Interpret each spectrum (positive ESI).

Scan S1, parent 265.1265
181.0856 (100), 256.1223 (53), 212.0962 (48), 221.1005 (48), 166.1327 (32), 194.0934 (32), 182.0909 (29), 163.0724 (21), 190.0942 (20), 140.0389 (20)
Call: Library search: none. No formula scored well. Precursor loses C2H5NO2 to 190.0942. Retention time: 2.3 min.

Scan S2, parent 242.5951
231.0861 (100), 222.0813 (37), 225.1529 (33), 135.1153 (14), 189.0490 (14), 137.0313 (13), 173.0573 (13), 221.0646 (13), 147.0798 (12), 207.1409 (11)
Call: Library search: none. No formula scored well. Retention time: 2.3 min.

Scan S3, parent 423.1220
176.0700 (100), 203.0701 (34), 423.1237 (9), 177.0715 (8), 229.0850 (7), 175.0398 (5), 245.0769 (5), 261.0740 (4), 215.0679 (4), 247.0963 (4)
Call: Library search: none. Candidate ion formulas, none certain: C19H23N2O7S+ (score 0.18, explains 95%). Retention time: 2.4 min.

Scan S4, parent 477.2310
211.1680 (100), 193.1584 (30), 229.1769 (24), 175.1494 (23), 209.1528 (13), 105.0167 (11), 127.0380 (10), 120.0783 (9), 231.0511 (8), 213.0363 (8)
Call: Tentative composition C22H37O11+. Retention time: 2.6 min.
Peak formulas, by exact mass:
229.1769: C13H25O3+
213.0363: C9H9O6+
211.1680: C13H23O2+
209.1528: C13H21O2+
193.1584: C13H21O+
127.0380: C6H7O3+
105.0167: C3H5O4+

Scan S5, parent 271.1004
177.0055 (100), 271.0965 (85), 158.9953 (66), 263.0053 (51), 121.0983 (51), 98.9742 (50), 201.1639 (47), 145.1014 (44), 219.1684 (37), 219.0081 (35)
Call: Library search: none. No formula scored well. Retention time: 2.8 min.

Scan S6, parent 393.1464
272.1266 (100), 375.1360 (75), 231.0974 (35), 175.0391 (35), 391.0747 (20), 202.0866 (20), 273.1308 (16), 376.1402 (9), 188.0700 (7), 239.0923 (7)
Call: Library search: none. Candidate ion formulas, none certain: C19H25N2O5S+ (score 0.25, explains 85%). Retention time: 2.8 min.

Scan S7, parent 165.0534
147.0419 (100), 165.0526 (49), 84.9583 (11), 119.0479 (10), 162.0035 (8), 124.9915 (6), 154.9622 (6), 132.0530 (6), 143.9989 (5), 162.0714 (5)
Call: Ion formula C9H9O3+; adduct and structure open. Likely class: Cinnamic acids and derivatives. A better scan would help confirm this. Retention time: 2.9 min.
Peak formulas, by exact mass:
165.0526: C9H9O3+ precursor
147.0419: C9H7O2+ loss of H2O
119.0479: C8H7O+ loss of CH2O2

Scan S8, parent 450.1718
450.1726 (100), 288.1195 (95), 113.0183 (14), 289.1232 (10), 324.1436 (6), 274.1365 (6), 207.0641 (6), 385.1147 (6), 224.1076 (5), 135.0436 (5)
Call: C20H29NNaO9+; most likely C20H29NO9 as [M+Na]+. No structure assigned. A better scan would help confirm this. Retention time: 3.0 min.
Peak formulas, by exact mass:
450.1726: C20H29NNaO9+ precursor
324.1436: C16H22NO6+
207.0641: C11H11O4+
135.0436: C8H7O2+

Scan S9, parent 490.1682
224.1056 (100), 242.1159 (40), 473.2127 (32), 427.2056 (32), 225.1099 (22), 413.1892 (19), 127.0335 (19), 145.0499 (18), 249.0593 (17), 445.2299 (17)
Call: C24H28NO10+; most likely C24H27NO10 as [M+H]+. No structure assigned. A better scan would help confirm this. Retention time: 3.0 min.
Ranked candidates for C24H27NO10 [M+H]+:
O=C(O)CC(=O)OCC1OC(OC(CNC(=O)c2ccccc2)c2ccccc2)C(O)C(O)C1O (in silico): 0.14
none of these: 0.86
Peak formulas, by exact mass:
249.0593: C9H13O8+
242.1159: C15H16NO2+
224.1056: C15H14NO+

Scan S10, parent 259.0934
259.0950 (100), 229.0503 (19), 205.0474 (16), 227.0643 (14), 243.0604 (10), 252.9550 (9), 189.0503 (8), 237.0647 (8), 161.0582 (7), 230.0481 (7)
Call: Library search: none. No formula scored well. Precursor loses CH4O to 227.0643. Retention time: 3.1 min.

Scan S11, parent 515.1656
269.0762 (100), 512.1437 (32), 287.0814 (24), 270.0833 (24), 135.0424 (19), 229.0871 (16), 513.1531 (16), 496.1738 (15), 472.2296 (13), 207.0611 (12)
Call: Tentative composition C28H28NaO8+. A better scan would help confirm this. Retention time: 3.2 min.
Peak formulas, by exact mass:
207.0611: C9H12NaO4+
135.0424: C8H7O2+

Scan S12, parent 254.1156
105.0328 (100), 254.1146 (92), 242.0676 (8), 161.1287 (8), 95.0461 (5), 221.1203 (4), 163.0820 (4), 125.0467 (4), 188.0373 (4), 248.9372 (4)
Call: Ion formula C16H16NO2+; adduct and structure open. A better scan would help confirm this. Retention time: 3.4 min.
Peak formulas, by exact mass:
254.1146: C16H16NO2+ precursor
105.0328: C7H5O+

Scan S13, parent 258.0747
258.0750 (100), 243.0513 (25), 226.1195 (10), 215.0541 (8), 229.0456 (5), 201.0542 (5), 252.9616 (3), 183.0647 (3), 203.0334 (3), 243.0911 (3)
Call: Tentative composition C14H12NO4+. A better scan would help confirm this. Retention time: 3.7 min.
Peak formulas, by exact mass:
258.0750: C14H12NO4+ precursor
229.0456: C13H9O4+ loss of CH3N
203.0334: C11H7O4+ loss of C3H5N
201.0542: C12H9O3+ loss of C2H3NO

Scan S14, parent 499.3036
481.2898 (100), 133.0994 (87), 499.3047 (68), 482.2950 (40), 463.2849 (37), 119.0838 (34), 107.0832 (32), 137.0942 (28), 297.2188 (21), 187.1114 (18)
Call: Tentative composition C30H43O6+. Retention time: 3.8 min.
Peak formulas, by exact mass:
499.3047: C30H43O6+ precursor
481.2898: C30H41O5+ loss of H2O
297.2188: C21H29O+
187.1114: C13H15O+
137.0942: C9H13O+
133.0994: C10H13+
119.0838: C9H11+
107.0832: C8H11+

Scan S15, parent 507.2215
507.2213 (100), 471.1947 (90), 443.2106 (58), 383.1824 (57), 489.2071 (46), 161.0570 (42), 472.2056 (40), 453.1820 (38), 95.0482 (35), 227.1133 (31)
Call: Tentative composition C26H35O10+. Retention time: 3.9 min.
Ranked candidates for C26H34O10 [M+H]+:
limonoic acid, CC1(C)OC(CC(=O)O)C2(CO)C1CC(=O)C1(C)C2CCC(C)(C(O)c2ccoc2)C12OC2C(=O)O: 0.38
none of these: 0.62
Peak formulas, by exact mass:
507.2213: C26H35O10+ precursor
489.2071: C26H33O9+ loss of H2O
471.1947: C26H31O8+ loss of 2 H2O
383.1824: C23H27O5+
161.0570: C10H9O2+
95.0482: C6H7O+

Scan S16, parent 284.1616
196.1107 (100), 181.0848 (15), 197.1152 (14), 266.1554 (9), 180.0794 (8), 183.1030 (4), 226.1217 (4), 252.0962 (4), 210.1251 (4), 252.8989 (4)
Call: Ion formula C18H22NO2+; adduct and structure open. A better scan would help confirm this. Retention time: 4.0 min.
Peak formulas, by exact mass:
226.1217: C15H16NO+ loss of C3H6O
196.1107: C14H14N+ loss of C4H8O2
180.0794: C13H10N+

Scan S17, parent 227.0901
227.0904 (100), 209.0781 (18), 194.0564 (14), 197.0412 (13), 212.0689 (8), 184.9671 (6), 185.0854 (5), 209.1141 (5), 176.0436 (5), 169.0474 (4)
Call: Tentative composition C11H15O5+. Retention time: 4.1 min.

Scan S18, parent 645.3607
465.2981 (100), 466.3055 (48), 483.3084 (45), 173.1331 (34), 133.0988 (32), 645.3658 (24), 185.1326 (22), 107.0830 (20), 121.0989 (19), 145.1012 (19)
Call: Tentative composition C36H53O10+. Retention time: 4.1 min.
Peak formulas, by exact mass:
483.3084: C30H43O5+
465.2981: C30H41O4+
185.1326: C14H17+
145.1012: C11H13+
133.0988: C10H13+
121.0989: C9H13+

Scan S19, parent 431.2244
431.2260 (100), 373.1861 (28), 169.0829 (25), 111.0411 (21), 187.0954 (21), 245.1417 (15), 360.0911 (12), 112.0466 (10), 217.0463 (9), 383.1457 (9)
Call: Tentative composition C21H35O9+. A better scan would help confirm this. Retention time: 4.2 min.

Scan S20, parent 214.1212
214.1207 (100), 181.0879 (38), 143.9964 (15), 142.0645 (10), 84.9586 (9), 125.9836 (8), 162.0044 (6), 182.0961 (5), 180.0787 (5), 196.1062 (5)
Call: Tentative composition C14H16NO+. The call may need more than this one scan. Retention time: 4.5 min.

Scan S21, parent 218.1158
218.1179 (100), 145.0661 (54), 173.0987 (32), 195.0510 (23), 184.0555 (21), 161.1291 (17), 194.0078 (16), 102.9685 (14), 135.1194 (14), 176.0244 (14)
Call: Ion formula C13H16NO2+; adduct and structure open. A better scan would help confirm this. Some main peaks are unassigned, so the spectrum may be mixed. Retention time: 4.6 min.

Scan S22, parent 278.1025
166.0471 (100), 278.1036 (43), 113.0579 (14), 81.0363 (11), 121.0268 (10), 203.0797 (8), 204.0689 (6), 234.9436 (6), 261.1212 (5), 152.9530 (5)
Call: Tentative composition C14H16NO5+. Retention time: 4.7 min.
Peak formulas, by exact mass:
166.0471: C8H8NO3+
121.0268: C7H5O2+
113.0579: C6H9O2+

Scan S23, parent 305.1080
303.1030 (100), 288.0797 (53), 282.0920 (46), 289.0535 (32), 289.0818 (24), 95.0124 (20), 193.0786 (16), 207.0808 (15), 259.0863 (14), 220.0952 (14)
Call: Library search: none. No formula scored well. Precursor loses NH3 to 288.0797. Fragments with one fitting formula: 95.0124 C5H3O2+. Retention time: 4.9 min.

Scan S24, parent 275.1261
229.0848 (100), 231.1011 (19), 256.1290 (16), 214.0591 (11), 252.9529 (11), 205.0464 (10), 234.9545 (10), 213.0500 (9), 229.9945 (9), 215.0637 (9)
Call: Tentative composition C16H19O4+. A better scan would help confirm this. Retention time: 4.9 min.
Peak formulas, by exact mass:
231.1011: C14H15O3+ loss of C2H4O
229.0848: C14H13O3+ loss of C2H6O
205.0464: C11H9O4+ loss of C5H10

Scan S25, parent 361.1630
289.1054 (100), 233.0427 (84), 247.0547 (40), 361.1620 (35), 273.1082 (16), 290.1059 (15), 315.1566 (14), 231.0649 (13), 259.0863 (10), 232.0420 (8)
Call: C20H25O6+; most likely C20H24O6 as [M+H]+. No structure assigned. Retention time: 5.0 min.
Peak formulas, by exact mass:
361.1620: C20H25O6+ precursor
315.1566: C19H23O4+ loss of CH2O2
289.1054: C16H17O5+ loss of C4H8O
273.1082: C16H17O4+ loss of C4H8O2
233.0427: C12H9O5+
231.0649: C13H11O4+

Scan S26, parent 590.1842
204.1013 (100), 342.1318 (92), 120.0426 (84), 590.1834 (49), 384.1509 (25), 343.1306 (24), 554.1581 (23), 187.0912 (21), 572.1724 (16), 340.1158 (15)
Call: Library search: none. No formula scored well. Precursor loses H2O to 572.1724, 2 H2O to 554.1581. Retention time: 5.2 min.

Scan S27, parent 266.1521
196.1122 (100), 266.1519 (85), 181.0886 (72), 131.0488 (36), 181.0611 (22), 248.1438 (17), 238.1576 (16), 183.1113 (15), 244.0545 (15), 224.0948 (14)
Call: C18H20NO+; most likely C18H19NO as [M+H]+. No structure assigned. A better scan would help confirm this. Retention time: 5.9 min.
Ranked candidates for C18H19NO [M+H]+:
N-methyl-3-phenyl-N-(2-phenylethyl)prop-2-enamide, CN(CCc1ccccc1)C(=O)C=Cc1ccccc1: 0.17
3-phenyl-N-(4-propan-2-ylphenyl)prop-2-enamide, CC(C)c1ccc(NC(=O)C=Cc2ccccc2)cc1: 0.14
none of these: 0.69
Peak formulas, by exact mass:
266.1519: C18H20NO+ precursor
238.1576: C17H20N+ loss of CO
196.1122: C14H14N+ loss of C4H6O
131.0488: C9H7O+

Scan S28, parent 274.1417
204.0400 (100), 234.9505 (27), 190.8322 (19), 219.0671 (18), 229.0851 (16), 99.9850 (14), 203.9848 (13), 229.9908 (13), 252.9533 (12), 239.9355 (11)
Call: Tentative composition C16H20NO3+. A better scan would help confirm this. Some main peaks are unassigned, so the spectrum may be mixed. Retention time: 6.3 min.

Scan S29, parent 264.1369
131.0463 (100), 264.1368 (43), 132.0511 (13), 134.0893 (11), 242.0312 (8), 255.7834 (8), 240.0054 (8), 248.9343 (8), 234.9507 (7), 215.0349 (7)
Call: Ion formula C18H18NO+; adduct and structure open. A better scan would help confirm this. Some main peaks are unassigned, so the spectrum may be mixed. Retention time: 6.3 min.

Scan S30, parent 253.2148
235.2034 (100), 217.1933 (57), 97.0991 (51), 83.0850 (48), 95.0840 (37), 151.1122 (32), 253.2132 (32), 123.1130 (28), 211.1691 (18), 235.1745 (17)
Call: Tentative composition C16H29O2+. Retention time: 6.6 min.
Peak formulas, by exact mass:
253.2132: C16H29O2+ precursor
235.2034: C16H27O+ loss of H2O
217.1933: C16H25+ loss of 2 H2O
211.1691: C13H23O2+ loss of C3H6
97.0991: C7H13+
95.0840: C7H11+
83.0850: C6H11+

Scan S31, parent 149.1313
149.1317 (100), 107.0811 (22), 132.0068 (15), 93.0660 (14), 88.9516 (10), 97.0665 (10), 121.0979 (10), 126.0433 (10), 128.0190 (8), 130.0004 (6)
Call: Tentative composition C11H17+. A better scan would help confirm this. Retention time: 7.0 min.

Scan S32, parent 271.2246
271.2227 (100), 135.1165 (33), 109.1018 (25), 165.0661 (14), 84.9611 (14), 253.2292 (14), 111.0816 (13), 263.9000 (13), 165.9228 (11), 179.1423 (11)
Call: Ion formula C16H31O3+; adduct and structure open. A better scan would help confirm this. Retention time: 7.3 min.

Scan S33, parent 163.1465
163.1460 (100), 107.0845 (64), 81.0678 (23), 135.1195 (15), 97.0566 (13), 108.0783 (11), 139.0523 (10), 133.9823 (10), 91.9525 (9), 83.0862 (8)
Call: Ion formula C12H19+; adduct and structure open. A better scan would help confirm this. Retention time: 7.4 min.
Peak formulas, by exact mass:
163.1460: C12H19+ precursor
107.0845: C8H11+ loss of C4H8
83.0862: C6H11+ loss of C6H8
81.0678: C6H9+ loss of C6H10

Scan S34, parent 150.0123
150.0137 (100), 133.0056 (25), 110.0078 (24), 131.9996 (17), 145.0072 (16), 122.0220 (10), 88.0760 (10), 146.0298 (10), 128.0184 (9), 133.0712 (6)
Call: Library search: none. No formula scored well. Precursor loses H2O to 131.9996. Retention time: 7.6 min.

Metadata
Organism: Citrus sinensis
MS platform: maXis 4G
Preparation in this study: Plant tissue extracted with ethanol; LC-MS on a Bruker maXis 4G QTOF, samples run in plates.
Hlb disease rating: 3
Strain: Temple
Material: Leaf
Genotype: rootstock: Cleopatra Mandarin
Title: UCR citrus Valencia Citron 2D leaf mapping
